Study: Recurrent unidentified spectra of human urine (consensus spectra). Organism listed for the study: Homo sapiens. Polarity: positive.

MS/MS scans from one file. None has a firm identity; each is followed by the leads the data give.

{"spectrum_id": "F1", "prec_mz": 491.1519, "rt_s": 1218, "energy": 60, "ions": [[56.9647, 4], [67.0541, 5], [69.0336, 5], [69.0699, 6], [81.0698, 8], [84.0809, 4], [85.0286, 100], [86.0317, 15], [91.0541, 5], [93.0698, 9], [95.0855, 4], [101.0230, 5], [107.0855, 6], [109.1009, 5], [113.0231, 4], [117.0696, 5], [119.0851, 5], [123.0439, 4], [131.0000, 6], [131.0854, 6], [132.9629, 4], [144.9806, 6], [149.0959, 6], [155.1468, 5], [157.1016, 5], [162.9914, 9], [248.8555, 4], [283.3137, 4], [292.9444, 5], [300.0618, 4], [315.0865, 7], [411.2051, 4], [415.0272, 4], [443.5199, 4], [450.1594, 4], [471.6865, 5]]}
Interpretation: Best ion formula, uncertain: C22H28NaO11+. A better scan would help confirm this. Confidence 0.80.
Assigned peaks: 67.0541 C5H7+ | 69.0336 C4H5O+ | 69.0699 C5H9+ | 81.0698 C6H9+ | 85.0286 C4H5O2+ | 91.0541 C7H7+ | 93.0698 C7H9+ | 95.0855 C7H11+ | 101.0230 C4H5O3+ | 107.0855 C8H11+ | 109.1009 C8H13+ | 113.0231 C5H5O3+ | 117.0696 C9H9+ | 119.0851 C9H11+ | 123.0439 C7H7O2+ | 131.0854 C10H11+ | 149.0959 C10H13O+ | 157.1016 C12H13+ | 315.0865 C17H15O6+

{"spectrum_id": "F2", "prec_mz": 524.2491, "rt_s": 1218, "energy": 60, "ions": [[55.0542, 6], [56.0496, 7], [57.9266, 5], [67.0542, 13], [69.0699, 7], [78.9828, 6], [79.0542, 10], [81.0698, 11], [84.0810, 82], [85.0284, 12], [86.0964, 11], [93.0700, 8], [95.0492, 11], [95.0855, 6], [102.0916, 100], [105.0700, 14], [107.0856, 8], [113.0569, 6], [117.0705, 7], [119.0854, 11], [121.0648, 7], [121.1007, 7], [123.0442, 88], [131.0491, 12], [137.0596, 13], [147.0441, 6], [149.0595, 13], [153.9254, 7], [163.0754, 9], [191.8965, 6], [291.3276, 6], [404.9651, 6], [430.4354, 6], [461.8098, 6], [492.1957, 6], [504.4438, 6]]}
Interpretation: Best ion formula, uncertain: C26H38NO10+. Confidence 0.82.
Assigned peaks: 55.0542 C4H7+ | 56.0496 C3H6N+ | 67.0542 C5H7+ | 69.0699 C5H9+ | 79.0542 C6H7+ | 81.0698 C6H9+ | 84.0810 C5H10N+ | 85.0284 C4H5O2+ | 86.0964 C5H12N+ | 93.0700 C7H9+ | 95.0492 C6H7O+ | 95.0855 C7H11+ | 102.0916 C5H12NO+ | 105.0700 C8H9+ | 107.0856 C8H11+ | 117.0705 C9H9+ | 119.0854 C9H11+ | 121.0648 C8H9O+ | 121.1007 C9H13+ | 123.0442 C7H7O2+ | 131.0491 C9H7O+ | 137.0596 C8H9O2+ | 147.0441 C9H7O2+ | 149.0595 C9H9O2+ | 163.0754 C10H11O2+

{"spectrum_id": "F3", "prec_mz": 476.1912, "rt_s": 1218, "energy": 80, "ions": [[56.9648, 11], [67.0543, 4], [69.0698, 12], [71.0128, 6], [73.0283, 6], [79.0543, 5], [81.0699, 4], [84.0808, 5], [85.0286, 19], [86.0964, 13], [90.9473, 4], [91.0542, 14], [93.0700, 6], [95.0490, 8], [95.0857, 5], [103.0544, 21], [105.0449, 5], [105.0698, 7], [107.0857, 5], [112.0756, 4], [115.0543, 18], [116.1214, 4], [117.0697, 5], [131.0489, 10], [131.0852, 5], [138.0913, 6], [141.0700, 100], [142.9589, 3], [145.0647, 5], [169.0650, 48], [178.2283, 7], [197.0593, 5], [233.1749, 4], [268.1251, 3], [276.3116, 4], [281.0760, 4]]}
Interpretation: Best ion formula, uncertain: C24H30NO9+. A better scan would help confirm this. Confidence 0.72.
Assigned peaks: 67.0543 C5H7+ | 69.0698 C5H9+ | 71.0128 C3H3O2+ | 73.0283 C3H5O2+ | 79.0543 C6H7+ | 81.0699 C6H9+ | 84.0808 C5H10N+ | 85.0286 C4H5O2+ | 86.0964 C5H12N+ | 91.0542 C7H7+ | 93.0700 C7H9+ | 95.0490 C6H7O+ | 95.0857 C7H11+ | 103.0544 C8H7+ | 105.0698 C8H9+ | 107.0857 C8H11+ | 112.0756 C6H10NO+ | 115.0543 C9H7+ | 117.0697 C9H9+ | 131.0489 C9H7O+ | 131.0852 C10H11+ | 138.0913 C8H12NO+ | 141.0700 C11H9+ | 145.0647 C10H9O+ | 169.0650 C12H9O+ | 197.0593 C13H9O2+

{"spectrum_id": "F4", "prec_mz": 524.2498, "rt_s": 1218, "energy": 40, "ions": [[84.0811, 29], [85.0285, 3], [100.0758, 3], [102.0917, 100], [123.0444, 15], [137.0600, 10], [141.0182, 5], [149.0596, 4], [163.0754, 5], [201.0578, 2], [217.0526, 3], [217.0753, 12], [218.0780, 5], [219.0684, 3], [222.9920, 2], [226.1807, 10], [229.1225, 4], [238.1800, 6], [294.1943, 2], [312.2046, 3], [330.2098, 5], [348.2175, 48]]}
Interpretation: Likely formula C26H37NO10 ([M+H]+, ion C26H38NO10+). Confidence 0.70.
Assigned peaks: 84.0811 C5H10N+ | 102.0917 C5H12NO+ | 123.0444 C7H7O2+ | 137.0600 C8H9O2+ | 141.0182 C6H5O4+ | 149.0596 C9H9O2+ | 163.0754 C10H11O2+ | 226.1807 C13H24NO2+ | 238.1800 C14H24NO2+ | 348.2175 C20H30NO4+

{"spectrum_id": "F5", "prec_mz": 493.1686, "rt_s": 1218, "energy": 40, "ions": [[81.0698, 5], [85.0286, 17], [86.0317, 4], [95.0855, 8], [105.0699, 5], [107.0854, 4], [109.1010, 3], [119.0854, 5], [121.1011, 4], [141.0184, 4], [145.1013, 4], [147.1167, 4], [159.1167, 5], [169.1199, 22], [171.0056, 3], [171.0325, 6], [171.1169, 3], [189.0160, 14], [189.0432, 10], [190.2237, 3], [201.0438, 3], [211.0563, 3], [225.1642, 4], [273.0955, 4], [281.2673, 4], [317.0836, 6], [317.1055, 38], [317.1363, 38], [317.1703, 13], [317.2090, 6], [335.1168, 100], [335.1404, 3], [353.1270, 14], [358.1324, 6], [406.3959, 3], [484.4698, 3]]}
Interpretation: Composition C22H30NaO11+; not identified further. A better scan would help confirm this.

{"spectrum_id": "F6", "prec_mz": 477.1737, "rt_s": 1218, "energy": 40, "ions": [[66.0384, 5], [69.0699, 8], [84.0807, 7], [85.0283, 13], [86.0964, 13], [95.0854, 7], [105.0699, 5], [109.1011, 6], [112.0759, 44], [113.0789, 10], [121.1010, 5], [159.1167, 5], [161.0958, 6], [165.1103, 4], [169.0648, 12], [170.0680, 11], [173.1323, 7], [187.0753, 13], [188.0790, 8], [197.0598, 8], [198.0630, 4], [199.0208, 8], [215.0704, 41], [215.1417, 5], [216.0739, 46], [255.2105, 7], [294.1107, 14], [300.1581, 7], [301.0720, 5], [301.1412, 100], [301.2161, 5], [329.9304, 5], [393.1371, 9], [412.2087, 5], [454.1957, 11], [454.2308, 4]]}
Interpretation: Losses from the precursor: C6H8O6 to 301.1412. By mass alone: 173.1323 C13H17+, 159.1167 C12H15+, 121.1010 C9H13+, 112.0759 C6H10NO+, 109.1011 C8H13+, 105.0699 C8H9+, 95.0854 C7H11+, 86.0964 C5H12N+, 85.0283 C4H5O2+, 84.0807 C5H10N+, 69.0699 C5H9+. No formula scored well. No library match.

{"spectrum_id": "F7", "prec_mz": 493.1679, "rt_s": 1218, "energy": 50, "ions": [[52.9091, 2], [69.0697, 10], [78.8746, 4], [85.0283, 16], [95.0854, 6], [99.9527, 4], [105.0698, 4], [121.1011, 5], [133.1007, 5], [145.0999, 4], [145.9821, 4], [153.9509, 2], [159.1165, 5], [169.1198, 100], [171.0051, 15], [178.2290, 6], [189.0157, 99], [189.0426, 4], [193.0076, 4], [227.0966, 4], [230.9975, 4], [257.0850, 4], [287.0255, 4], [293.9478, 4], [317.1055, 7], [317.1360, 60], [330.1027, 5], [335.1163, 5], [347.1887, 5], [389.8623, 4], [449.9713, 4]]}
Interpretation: Best ion formula, uncertain: C22H30NaO11+. Confidence 0.57.
Assigned peaks: 69.0697 C5H9+ | 85.0283 C4H5O2+ | 95.0854 C7H11+ | 105.0698 C8H9+ | 121.1011 C9H13+ | 133.1007 C10H13+ | 159.1165 C12H15+ | 169.1198 C8H18NaO2+ | 189.0157 C8H6NaO4+ | 317.1360 C16H22NaO5+

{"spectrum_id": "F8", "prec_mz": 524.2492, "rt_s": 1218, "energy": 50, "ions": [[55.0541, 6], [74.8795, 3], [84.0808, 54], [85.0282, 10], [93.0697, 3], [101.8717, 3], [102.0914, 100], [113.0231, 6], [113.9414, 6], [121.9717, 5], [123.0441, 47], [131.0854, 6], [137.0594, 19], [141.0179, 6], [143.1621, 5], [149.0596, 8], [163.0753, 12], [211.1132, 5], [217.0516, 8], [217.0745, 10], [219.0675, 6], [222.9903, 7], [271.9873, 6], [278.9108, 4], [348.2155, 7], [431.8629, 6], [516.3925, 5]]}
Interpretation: Best ion formula, uncertain: C26H38NO10+. Confidence 0.82.
Assigned peaks: 55.0541 C4H7+ | 84.0808 C5H10N+ | 85.0282 C4H5O2+ | 102.0914 C5H12NO+ | 113.0231 C5H5O3+ | 121.9717 CNO6+ | 123.0441 C7H7O2+ | 131.0854 C10H11+ | 137.0594 C8H9O2+ | 141.0179 C6H5O4+ | 149.0596 C9H9O2+ | 163.0753 C10H11O2+

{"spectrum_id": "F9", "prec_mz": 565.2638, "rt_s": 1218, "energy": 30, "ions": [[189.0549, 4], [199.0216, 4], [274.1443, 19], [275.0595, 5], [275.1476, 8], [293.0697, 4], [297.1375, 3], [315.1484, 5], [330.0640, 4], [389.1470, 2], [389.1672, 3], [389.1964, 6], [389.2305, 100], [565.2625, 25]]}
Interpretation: Likely formula C27H42O11 ([M+Na]+, ion C27H42NaO11+). A better scan would help confirm this. Confidence 0.80.
Ranked candidates for C27H42O11 [M+Na]+: Cortolone-3-glucuronide, CC12CC(OC3OC(C(=O)O)C(O)C(O)C3O)CCC1CCC1C2C(=O)CC2(C)C1CCC2(O)C(O)CO: 0.23 | CC12CCC(O)CC1CCC1C2C(O)CC2(C)C1CCC2(O)C(=O)COC1OC(C(=O)O)C(O)C(O)C1O: 0.14 | CC12CCC(OC3OC(C(=O)O)C(O)C(O)C3O)CC1CCC1C2C(=O)CC2(C)C1CCC2(O)C(O)CO: 0.04 | none of these: 0.59
Assigned peaks: 199.0216 C6H8NaO6+ | 389.1964 C22H29O6+ | 389.2305 C21H34NaO5+ | 565.2625 precursor

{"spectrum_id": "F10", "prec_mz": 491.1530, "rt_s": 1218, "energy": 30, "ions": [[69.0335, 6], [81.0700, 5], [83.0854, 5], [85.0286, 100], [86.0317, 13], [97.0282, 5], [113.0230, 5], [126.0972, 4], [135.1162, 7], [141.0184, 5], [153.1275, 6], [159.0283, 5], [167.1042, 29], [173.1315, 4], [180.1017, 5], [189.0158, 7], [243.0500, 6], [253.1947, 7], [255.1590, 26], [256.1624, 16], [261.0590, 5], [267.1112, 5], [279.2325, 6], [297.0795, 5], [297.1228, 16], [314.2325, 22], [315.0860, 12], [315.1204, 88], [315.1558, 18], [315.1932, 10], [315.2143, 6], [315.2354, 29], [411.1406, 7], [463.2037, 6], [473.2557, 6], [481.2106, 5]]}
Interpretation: Tentatively CCC(CCC(C)=O)COC(=O)c1ccccc1C(=O)OC1OC(C(=O)O)C(O)C(O)C1O or a related isomer (C22H28O11, [M+Na]+). A better scan would help confirm this. Confidence 0.51.
Ranked candidates for C22H28O11 [M+Na]+: CCC(CCC(C)=O)COC(=O)c1ccccc1C(=O)OC1OC(C(=O)O)C(O)C(O)C1O: 0.32 | none of these: 0.68
Assigned peaks: 69.0335 C4H5O+ | 81.0700 C6H9+ | 83.0854 C6H11+ | 85.0286 C4H5O2+ | 97.0282 C5H5O2+ | 113.0230 C5H5O3+ | 135.1162 C10H15+ | 141.0184 C6H5O4+ | 153.1275 C10H17O+ | 159.0283 C6H7O5+ | 167.1042 C8H16NaO2+ | 189.0158 C8H6NaO4+ | 243.0500 C10H11O7+ | 255.1590 C14H23O4+ | 261.0590 C8H14NaO8+ | 297.0795 C8H18NaO10+ | 315.0860 C17H15O6+ | 315.1204 C16H20NaO5+

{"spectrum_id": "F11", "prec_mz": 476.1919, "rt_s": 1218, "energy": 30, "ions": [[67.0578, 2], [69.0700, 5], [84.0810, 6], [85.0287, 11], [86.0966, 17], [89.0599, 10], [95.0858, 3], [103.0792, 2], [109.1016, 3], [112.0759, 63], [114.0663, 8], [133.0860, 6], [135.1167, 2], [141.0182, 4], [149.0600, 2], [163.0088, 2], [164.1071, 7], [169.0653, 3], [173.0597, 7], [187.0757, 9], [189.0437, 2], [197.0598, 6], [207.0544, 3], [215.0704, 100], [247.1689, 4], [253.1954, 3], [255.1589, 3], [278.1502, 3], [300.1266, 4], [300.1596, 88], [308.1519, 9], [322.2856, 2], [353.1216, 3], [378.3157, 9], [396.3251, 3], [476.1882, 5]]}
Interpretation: Likely formula C24H29NO9 ([M+H]+, ion C24H30NO9+). Confidence 0.82.
Assigned peaks: 69.0700 C5H9+ | 84.0810 C5H10N+ | 85.0287 C4H5O2+ | 86.0966 C5H12N+ | 89.0599 C4H9O2+ | 112.0759 C6H10NO+ | 133.0860 C6H13O3+ | 164.1071 C10H14NO+ | 173.0597 C11H9O2+ | 187.0757 C12H11O2+ | 197.0598 C13H9O2+ | 215.0704 C13H11O3+ | 300.1596 C18H22NO3+ | 476.1882 precursor

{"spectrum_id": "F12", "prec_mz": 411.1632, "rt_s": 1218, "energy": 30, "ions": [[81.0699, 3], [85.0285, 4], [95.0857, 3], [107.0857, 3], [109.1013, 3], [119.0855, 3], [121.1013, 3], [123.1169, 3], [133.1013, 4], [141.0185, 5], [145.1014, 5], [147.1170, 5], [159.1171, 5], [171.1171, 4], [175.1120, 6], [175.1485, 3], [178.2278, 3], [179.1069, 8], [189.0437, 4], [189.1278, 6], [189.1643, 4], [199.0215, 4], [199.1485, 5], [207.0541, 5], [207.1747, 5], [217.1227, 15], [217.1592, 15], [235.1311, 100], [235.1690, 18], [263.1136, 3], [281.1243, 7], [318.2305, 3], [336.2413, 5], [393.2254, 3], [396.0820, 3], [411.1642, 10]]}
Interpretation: Likely formula C18H28O9 ([M+Na]+, ion C18H28NaO9+). Confidence 0.86.
Assigned peaks: 85.0285 C4H5O2+ | 133.1013 C10H13+ | 141.0185 C6H5O4+ | 145.1014 C11H13+ | 147.1170 C11H15+ | 159.1171 C12H15+ | 171.1171 C13H15+ | 175.1120 C12H15O+ | 179.1069 C11H15O2+ | 189.1278 C13H17O+ | 199.1485 C15H19+ | 207.1747 C14H23O+ | 217.1227 C14H17O2+ | 217.1592 C15H21O+ | 235.1311 C12H20NaO3+ | 235.1690 C15H23O2+ | 281.1243 C11H21O8+ | 411.1642 precursor

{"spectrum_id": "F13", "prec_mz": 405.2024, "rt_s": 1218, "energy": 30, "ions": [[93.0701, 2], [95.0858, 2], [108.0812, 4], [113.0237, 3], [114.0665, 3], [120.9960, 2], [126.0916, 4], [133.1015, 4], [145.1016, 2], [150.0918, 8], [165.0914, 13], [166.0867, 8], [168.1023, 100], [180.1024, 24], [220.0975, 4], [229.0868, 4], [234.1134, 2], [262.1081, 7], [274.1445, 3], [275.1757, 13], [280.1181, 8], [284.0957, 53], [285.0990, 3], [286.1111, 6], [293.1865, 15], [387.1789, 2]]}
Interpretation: Ranked ion formulas (unconfirmed): C21H29N2O6+ (score 0.54, explains 83%). Under C21H29N2O6+: peaks explained: 293.1865 C16H25N2O3+, 280.1181 C14H18NO5+, 275.1757 C16H23N2O2+, 262.1081 C14H16NO4+, 180.1024 C10H14NO2+, 168.1023 C9H14NO2+, 166.0867 C9H12NO2+, 165.0914 C10H13O2+, 150.0918 C9H12NO+, 133.1015 C10H13+, 126.0916 C7H12NO+. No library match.

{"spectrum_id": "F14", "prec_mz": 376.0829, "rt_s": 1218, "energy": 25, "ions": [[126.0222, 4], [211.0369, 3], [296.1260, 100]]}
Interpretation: Best ion formula, uncertain: C16H19NNaO6S+. Confidence 0.68.
Assigned peaks: 296.1260 C16H19NNaO3+ (SO3 lost)

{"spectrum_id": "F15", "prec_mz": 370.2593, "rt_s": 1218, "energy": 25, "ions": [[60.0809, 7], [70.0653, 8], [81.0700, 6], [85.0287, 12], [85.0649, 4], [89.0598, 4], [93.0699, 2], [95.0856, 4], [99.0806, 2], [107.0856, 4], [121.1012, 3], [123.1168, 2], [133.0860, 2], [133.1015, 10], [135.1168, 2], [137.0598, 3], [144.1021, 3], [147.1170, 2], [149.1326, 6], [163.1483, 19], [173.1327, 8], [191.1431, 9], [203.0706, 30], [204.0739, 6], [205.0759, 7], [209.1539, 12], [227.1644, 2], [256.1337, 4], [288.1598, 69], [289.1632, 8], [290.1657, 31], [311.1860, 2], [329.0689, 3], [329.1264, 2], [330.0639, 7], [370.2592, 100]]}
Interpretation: Best ion formula, uncertain: C20H36NO5+.

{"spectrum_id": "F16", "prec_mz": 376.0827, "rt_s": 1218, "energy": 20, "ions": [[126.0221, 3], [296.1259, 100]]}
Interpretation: Best ion formula, uncertain: C16H19NNaO6S+. Confidence 0.68.
Assigned peaks: 296.1259 C16H19NNaO3+ (SO3 lost)
